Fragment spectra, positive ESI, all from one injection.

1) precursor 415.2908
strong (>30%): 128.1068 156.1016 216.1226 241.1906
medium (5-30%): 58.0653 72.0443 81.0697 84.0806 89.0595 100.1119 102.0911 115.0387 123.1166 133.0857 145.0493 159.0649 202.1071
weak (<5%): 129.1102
Small ions: 159.0649 C7H11O4+, 156.1016 C8H14NO2+, 145.0493 C6H9O4+, 133.0857 C6H13O3+, 128.1068 C7H14NO+, 123.1166 C9H15+, 115.0387 C5H7O3+, 102.0911 C5H12NO+, 100.1119 C6H14N+, 89.0595 C4H9O2+, 84.0806 C5H10N+, 81.0697 C6H9+, 72.0443 C3H6NO+, 58.0653 C3H8N+. Commonly read as 89.0595 (polyethylene glycol unit), though other structures fit. Tentative formulas, best first: C20H39N4O5+ (score 0.45, explains 95%). Observed at 2.9 min.

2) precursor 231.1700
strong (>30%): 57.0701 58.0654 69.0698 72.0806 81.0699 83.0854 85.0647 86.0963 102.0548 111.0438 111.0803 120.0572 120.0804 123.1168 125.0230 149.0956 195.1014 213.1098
C11H23N2O3+; most likely C11H19NO3 as [M+NH4]+. No structure assigned. A better scan would help confirm this. Confidence 0.82. Observed at 2.9 min.
Fragment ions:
  149.0956 C10H13O+ loss of CH10N2O2
  125.0230 C6H5O3+
  123.1168 C9H15+
  120.0804 C8H10N+
  120.0572 C8H8O+•
  111.0803 C7H11O+
  111.0438 C6H7O2+
  102.0548 C4H8NO2+
  86.0963 C5H12N+
  85.0647 C5H9O+
  83.0854 C6H11+
  81.0699 C6H9+
  72.0806 C4H10N+
  69.0698 C5H9+
  58.0654 C3H8N+
  57.0701 C4H9+

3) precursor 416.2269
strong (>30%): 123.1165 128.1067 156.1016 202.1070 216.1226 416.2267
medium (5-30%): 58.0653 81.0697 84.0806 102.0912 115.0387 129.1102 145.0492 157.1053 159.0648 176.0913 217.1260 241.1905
C20H34NO8+; most likely C20H33NO8 as [M+H]+. No structure assigned. A better scan would help confirm this. Confidence 0.89. Observed at 2.9 min.
Fragment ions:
  416.2267 C20H34NO8+ (precursor)
  216.1226 C10H18NO4+
  202.1070 C9H16NO4+
  176.0913 C7H14NO4+
  159.0648 C7H11O4+
  156.1016 C8H14NO2+
  145.0492 C6H9O4+
  128.1067 C7H14NO+
  123.1165 C9H15+
  115.0387 C5H7O3+
  102.0912 C5H12NO+
  84.0806 C5H10N+
  81.0697 C6H9+
  58.0653 C3H8N+

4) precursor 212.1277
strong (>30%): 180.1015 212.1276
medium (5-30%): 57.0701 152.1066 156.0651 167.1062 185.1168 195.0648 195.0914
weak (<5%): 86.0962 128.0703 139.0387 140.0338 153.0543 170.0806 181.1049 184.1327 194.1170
C11H18NO3+; most likely C11H17NO3 as [M+H]+. No structure assigned. Confidence 0.84. Observed at 2.9 min.
Fragment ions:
  212.1276 C11H18NO3+ (precursor)
  194.1170 C11H16NO2+ loss of H2O
  185.1168 C10H17O3+ loss of HCN
  184.1327 C10H18NO2+ loss of CO
  180.1015 C10H14NO2+ loss of CH4O
  170.0806 C8H12NO3+ loss of C3H6
  167.1062 C10H15O2+ loss of CH3NO
  156.0651 C7H10NO3+ loss of C4H8
  153.0543 C8H9O3+ loss of C3H9N
  152.1066 C9H14NO+ loss of C2H4O2
  140.0338 C6H6NO3+ loss of C5H12
  139.0387 C7H7O3+ loss of C4H11N
  128.0703 C6H10NO2+ loss of C5H8O
  86.0962 C5H12N+
  57.0701 C4H9+

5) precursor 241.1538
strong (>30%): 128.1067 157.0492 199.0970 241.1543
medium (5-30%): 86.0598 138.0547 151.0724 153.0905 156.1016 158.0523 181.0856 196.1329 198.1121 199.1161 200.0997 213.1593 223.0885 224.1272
Ion formula C12H21N2O3+; adduct and structure open. A better scan would help confirm this. Observed at 2.9 min.

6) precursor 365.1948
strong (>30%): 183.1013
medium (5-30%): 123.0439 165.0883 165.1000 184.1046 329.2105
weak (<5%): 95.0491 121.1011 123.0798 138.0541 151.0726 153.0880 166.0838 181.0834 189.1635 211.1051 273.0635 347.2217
Tentative composition C20H29O6+. Confidence 0.71. Observed at 2.9 min.
Fragment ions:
  183.1013 C10H15O3+
  123.0439 C7H7O2+

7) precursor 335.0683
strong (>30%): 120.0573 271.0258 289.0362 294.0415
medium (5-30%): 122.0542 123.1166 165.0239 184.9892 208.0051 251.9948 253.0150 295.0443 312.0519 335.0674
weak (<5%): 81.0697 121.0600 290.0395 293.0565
Probably not a sample metabolite as such: iron adduct ion, FeC14H19N2O4+. Confidence 0.66. Observed at 2.9 min.

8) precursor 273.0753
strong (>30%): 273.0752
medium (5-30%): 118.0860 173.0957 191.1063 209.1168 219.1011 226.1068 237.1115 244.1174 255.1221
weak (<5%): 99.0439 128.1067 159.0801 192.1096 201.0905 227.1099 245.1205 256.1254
Small ions: 128.1067 C7H14NO+, 118.0860 C5H12NO2+, 99.0439 C5H7O2+. Observed at 2.9 min.

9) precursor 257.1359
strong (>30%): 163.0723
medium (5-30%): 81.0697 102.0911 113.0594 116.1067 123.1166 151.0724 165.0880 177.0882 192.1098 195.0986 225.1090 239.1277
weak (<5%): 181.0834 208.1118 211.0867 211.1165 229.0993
Precursor loses CH4O to 225.1090. Small ions: 116.1067 C6H14NO+, 102.0911 C5H12NO+, 81.0697 C6H9+. Observed at 2.9 min.

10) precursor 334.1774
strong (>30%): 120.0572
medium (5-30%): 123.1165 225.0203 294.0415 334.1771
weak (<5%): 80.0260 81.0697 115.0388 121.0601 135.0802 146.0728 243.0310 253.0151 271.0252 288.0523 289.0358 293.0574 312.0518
C16H29ClNO4+; most likely C16H28ClNO4 as [M+H]+. No structure assigned. Confidence 0.75. Observed at 3.0 min.
Candidates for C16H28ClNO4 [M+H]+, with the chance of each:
  CC1(C)CC(OC(=O)CCCC(=O)O)CC(C)(C)N1CCCl (in silico), p=0.14
  none of these, p=0.86
Fragment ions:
  334.1771 C16H29ClNO4+ (precursor)
  123.1165 C9H15+
  120.0572 C5H11ClN+
  81.0697 C6H9+

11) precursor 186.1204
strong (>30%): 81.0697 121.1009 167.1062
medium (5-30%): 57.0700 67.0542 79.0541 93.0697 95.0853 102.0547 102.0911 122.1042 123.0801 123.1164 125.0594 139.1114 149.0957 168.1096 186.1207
C10H17O3+; most likely C10H16O3 as [M+H]+. No structure assigned. What was isolated is the M+1 isotope of that ion. Confidence 0.88. Observed at 3.0 min.

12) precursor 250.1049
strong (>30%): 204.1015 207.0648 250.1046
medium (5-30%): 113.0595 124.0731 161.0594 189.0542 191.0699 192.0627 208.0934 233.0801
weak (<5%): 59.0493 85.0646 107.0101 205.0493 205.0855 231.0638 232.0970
Tentative composition C11H17NNaO4+. A better scan would help confirm this. Observed at 3.0 min.

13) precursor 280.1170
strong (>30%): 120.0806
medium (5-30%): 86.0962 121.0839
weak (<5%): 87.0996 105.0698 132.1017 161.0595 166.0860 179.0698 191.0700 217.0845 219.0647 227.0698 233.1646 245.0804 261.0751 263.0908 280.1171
Tentative composition C14H18NO5+. Confidence 0.58. Observed at 3.0 min.
Fragment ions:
  280.1171 C14H18NO5+ (precursor)
  120.0806 C8H10N+
  86.0962 C5H12N+

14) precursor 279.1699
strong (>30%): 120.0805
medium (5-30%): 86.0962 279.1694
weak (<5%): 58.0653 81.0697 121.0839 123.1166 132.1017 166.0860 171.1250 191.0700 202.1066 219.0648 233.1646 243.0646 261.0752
Tentatively H-Phe-Leu-OH, CC(C)CC(NC(=O)C(N)Cc1ccccc1)C(=O)O or a related isomer (C15H22N2O3, [M+H]+). Likely class: Carboxylic acids and derivatives. Confidence 0.55. Observed at 3.0 min.
Fragment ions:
  279.1694 C15H23N2O3+ (precursor)
  120.0805 C8H10N+
  86.0962 C5H12N+

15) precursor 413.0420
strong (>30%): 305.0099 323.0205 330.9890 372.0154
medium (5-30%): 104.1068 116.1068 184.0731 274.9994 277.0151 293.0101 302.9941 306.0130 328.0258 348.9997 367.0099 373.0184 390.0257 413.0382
Probably not a sample metabolite as such: iron adduct ion, FeC18H17N2O6+. Confidence 0.66. Observed at 3.0 min.

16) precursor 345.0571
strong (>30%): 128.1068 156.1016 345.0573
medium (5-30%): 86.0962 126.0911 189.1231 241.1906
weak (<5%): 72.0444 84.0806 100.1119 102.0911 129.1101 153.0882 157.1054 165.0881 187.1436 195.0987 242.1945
Small ions: 128.1068 C7H14NO+, 126.0911 C7H12NO+, 102.0911 C5H12NO+, 100.1119 C6H14N+, 86.0962 C5H12N+, 84.0806 C5H10N+, 72.0444 C3H6NO+. Commonly read as 86.0962 (leucine or isoleucine immonium), though other structures fit. Observed at 3.0 min.

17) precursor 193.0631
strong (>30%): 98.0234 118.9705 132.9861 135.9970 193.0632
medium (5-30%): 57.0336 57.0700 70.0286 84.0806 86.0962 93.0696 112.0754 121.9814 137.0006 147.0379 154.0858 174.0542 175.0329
Small ions: 112.0754 C6H10NO+, 86.0962 C5H12N+, 84.0806 C5H10N+, 70.0286 C3H4NO+, 57.0700 C4H9+, 57.0336 C3H5O+. Observed at 3.0 min.

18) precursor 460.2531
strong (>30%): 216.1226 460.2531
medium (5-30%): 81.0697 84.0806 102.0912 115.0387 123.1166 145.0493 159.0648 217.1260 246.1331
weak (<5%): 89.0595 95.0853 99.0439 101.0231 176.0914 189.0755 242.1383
Tentative composition C22H38NO9+. Confidence 0.75. Observed at 3.0 min.
Fragment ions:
  460.2531 C22H38NO9+ (precursor)
  246.1331 C11H20NO5+
  242.1383 C12H20NO4+
  216.1226 C10H18NO4+
  176.0914 C7H14NO4+
  159.0648 C7H11O4+
  145.0493 C6H9O4+
  123.1166 C9H15+
  115.0387 C5H7O3+
  102.0912 C5H12NO+
  99.0439 C5H7O2+
  84.0806 C5H10N+
  81.0697 C6H9+

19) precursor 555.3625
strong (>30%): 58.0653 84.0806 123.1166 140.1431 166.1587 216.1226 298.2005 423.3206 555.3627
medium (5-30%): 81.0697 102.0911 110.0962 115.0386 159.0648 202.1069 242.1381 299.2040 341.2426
C29H51N2O8+; most likely C29H50N2O8 as [M+H]+. No structure assigned. Confidence 0.90. Observed at 3.0 min.
Fragment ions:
  555.3627 C29H51N2O8+ (precursor)
  423.3206 C24H43N2O4+
  341.2426 C18H33N2O4+
  298.2005 C16H28NO4+
  242.1381 C12H20NO4+
  216.1226 C10H18NO4+
  202.1069 C9H16NO4+
  166.1587 C11H20N+
  159.0648 C7H11O4+
  140.1431 C9H18N+
  123.1166 C9H15+
  115.0386 C5H7O3+
  110.0962 C7H12N+
  102.0911 C5H12NO+
  84.0806 C5H10N+
  81.0697 C6H9+
  58.0653 C3H8N+

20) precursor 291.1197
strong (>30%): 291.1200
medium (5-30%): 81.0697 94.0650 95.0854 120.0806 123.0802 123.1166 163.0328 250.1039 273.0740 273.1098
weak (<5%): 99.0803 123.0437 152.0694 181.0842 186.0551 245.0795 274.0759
Precursor loses H2O to 273.1098. Small ions: 123.1166 C9H15+, 123.0802 C8H11O+, 123.0437 C7H7O2+, 120.0806 C8H10N+, 99.0803 C6H11O+, 95.0854 C7H11+, 94.0650 C6H8N+, 81.0697 C6H9+. Commonly read as 120.0806 (phenylalanine immonium), though other structures fit. Observed at 3.0 min.

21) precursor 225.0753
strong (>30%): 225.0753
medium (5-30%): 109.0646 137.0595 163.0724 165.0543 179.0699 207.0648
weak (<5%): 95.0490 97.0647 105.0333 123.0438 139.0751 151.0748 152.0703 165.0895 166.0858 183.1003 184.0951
C11H13O5+; most likely C11H12O5 as [M+H]+. No structure assigned. Confidence 0.88. Observed at 3.0 min.
Fragment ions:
  225.0753 C11H13O5+ (precursor)
  207.0648 C11H11O4+ loss of H2O
  179.0699 C10H11O3+ loss of CH2O2
  165.0543 C9H9O3+ loss of C2H4O2
  151.0748 C9H11O2+ loss of C2H2O3
  139.0751 C8H11O2+ loss of C3H2O3
  137.0595 C8H9O2+ loss of C3H4O3
  123.0438 C7H7O2+
  109.0646 C7H9O+
  105.0333 C7H5O+
  97.0647 C6H9O+
  95.0490 C6H7O+

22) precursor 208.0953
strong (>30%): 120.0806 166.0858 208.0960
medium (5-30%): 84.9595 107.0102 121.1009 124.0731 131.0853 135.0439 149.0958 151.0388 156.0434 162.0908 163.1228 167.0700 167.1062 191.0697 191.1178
Tentative composition C11H14NO3+. A better scan would help confirm this. Confidence 0.73. Observed at 3.0 min.
Candidates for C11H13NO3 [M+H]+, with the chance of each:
  N-acetylphenylalanine, CC(=O)NC(Cc1ccccc1)C(=O)O, p=0.16
  none of these, p=0.84
Fragment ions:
  208.0960 C11H14NO3+ (precursor)
  191.0697 C11H11O3+ loss of NH3
  167.0700 C9H11O3+ loss of C2H3N
  166.0858 C9H12NO2+ loss of C2H2O
  162.0908 C10H12NO+ loss of CH2O2
  156.0434 C10H6NO+ loss of CH8O2
  151.0388 C8H7O3+ loss of C3H7N
  149.0958 C10H13O+ loss of CHNO2
  135.0439 C8H7O2+ loss of C3H7NO
  131.0853 C10H11+ loss of CH3NO3
  121.1009 C9H13+ loss of C2HNO3
  120.0806 C8H10N+ loss of C3H4O3

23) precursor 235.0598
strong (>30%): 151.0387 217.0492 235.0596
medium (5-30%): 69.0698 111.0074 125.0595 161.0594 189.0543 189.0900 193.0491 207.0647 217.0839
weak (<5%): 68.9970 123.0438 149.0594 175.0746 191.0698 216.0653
C12H11O5+; most likely C12H10O5 as [M+H]+. No structure assigned. Confidence 0.85. Observed at 3.0 min.
Candidates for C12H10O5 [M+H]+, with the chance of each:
  6-(2,4-dihydroxy-6-methylphenyl)-4-hydroxypyran-2-one, Cc1cc(O)cc(O)c1-c1cc(O)cc(=O)o1, p=0.37
  3-acetyl-4,7-dihydroxy-5-methylchromen-2-one, CC(=O)c1c(O)c2c(C)cc(O)cc2oc1=O, p=0.12
  6-[(3,5-dihydroxyphenyl)methyl]-4-hydroxypyran-2-one, O=c1cc(O)cc(Cc2cc(O)cc(O)c2)o1, p=0.03
  none of these, p=0.48
Fragment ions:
  235.0596 C12H11O5+ (precursor)
  217.0492 C12H9O4+ loss of H2O
  207.0647 C11H11O4+ loss of CO
  193.0491 C10H9O4+ loss of C2H2O
  191.0698 C11H11O3+ loss of CO2
  189.0543 C11H9O3+ loss of CH2O2
  161.0594 C10H9O2+ loss of C2H2O3
  151.0387 C8H7O3+ loss of C4H4O2
  149.0594 C9H9O2+ loss of C3H2O3
  123.0438 C7H7O2+
  111.0074 C5H3O3+
  68.9970 C3HO2+

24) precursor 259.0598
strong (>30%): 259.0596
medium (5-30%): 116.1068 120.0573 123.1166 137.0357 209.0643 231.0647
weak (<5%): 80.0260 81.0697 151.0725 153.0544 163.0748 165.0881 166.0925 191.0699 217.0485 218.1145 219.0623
Precursor loses CO to 231.0647, C2H2O to 217.0485. Small ions: 153.0544 C8H9O3+. Observed at 3.0 min.

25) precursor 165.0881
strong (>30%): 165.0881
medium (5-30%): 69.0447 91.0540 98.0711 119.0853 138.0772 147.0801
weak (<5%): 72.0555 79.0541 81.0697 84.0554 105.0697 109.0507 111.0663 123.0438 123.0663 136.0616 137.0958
Ion formula C6H9N6+; adduct and structure open. A better scan would help confirm this. Observed at 3.1 min.

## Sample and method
Instrument: Q Exactive
Preparation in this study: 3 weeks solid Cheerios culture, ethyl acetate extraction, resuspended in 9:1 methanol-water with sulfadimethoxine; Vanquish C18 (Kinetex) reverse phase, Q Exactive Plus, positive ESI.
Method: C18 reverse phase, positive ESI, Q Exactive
Run type: pooled QC
Project: Chemical and Genetic Fungal Diversity
MassIVE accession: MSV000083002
